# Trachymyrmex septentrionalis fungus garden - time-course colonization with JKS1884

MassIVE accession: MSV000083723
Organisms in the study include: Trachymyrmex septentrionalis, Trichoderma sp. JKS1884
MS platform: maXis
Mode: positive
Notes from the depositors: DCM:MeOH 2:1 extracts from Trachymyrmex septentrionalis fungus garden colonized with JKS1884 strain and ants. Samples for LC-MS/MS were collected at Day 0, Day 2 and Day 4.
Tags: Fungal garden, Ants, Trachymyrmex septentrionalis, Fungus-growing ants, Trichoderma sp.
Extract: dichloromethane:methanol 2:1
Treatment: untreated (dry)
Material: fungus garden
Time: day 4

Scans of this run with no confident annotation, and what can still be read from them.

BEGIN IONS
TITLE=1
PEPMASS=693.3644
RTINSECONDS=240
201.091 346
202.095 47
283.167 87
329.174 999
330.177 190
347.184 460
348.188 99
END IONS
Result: Best ion formula, uncertain: C40H53O10+. This ion alone may not settle the call.

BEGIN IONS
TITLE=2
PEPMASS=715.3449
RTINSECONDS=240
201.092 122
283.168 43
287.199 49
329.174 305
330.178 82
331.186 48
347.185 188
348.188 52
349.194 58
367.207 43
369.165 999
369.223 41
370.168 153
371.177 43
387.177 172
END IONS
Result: Assigned ions: 387.177 C29H23O+, 347.185 C18H28NaO5+, 329.174 C18H26NaO4+, 201.092 C13H13O2+. Best ion formula, uncertain: C40H52NaO10+. Confidence 0.81.

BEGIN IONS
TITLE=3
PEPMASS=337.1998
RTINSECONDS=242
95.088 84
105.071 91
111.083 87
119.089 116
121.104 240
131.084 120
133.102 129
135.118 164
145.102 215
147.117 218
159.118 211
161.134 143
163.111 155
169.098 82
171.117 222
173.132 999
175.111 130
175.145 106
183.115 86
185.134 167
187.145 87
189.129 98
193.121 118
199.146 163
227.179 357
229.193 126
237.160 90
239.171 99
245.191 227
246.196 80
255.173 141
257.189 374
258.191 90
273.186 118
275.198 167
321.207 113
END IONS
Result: Mass differences fit CH2O2 + H2O to 273.186. Best ion formula, uncertain: C19H29O5+. This scan alone may not settle the call.

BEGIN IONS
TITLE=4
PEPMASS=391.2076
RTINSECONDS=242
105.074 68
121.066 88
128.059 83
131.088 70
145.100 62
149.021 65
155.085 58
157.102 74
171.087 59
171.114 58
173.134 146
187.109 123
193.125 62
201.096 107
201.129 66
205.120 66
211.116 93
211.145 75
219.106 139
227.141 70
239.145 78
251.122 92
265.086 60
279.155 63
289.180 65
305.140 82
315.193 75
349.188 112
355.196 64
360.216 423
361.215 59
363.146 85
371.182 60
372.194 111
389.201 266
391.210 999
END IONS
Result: Mass differences fit C6H12O6 to 211.145. Main product ions: 173.134 C13H17+, 121.066 C8H9O+. Best ion formula, uncertain: C20H32NaO6+.

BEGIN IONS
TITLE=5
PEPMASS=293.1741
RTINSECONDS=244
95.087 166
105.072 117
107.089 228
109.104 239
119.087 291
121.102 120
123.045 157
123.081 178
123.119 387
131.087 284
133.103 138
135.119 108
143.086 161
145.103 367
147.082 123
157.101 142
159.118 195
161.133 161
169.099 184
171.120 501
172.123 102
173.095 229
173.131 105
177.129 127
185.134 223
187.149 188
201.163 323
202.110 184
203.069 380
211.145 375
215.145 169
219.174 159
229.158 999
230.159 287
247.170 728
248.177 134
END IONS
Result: Mass differences fit CH2O2 to 247.170, C5H8O4 to 161.133. Ion formula C17H25O4+; adduct and structure open. This scan alone may not settle the call.

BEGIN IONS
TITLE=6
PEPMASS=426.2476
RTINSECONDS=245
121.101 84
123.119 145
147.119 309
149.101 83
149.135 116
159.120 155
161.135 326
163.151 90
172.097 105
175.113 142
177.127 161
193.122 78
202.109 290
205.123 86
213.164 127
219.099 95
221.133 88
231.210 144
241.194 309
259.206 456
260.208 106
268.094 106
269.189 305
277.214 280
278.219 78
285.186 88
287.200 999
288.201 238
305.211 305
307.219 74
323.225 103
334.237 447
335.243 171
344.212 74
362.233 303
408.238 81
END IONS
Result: Mass differences fit CH2O2 + H2O to 362.233. C22H36NO7+; most likely C22H35NO7 as [M+H]+. No structure assigned.

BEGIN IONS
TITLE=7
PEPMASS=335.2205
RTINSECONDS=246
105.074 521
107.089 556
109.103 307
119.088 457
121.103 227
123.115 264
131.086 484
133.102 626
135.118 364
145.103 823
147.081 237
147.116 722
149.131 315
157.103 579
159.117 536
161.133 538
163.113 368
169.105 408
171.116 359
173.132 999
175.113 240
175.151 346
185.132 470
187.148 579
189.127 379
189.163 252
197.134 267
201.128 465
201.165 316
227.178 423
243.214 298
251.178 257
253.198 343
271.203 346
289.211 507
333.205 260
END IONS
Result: Mass differences fit C6H10O4 to 189.163. Ion formula C20H31O4+; adduct and structure open. This scan alone may not settle the call.

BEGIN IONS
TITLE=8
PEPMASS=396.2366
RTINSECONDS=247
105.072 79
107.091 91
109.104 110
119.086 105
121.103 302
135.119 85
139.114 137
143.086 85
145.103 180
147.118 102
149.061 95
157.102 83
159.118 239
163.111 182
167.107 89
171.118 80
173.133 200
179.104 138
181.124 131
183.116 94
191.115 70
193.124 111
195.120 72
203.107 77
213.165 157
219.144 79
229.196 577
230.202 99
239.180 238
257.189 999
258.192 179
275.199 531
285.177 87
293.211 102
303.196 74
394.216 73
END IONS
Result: Fragment formulas: 229.196 C17H25+, 121.103 C9H13+. Best ion formula, uncertain: C21H34NO6+.
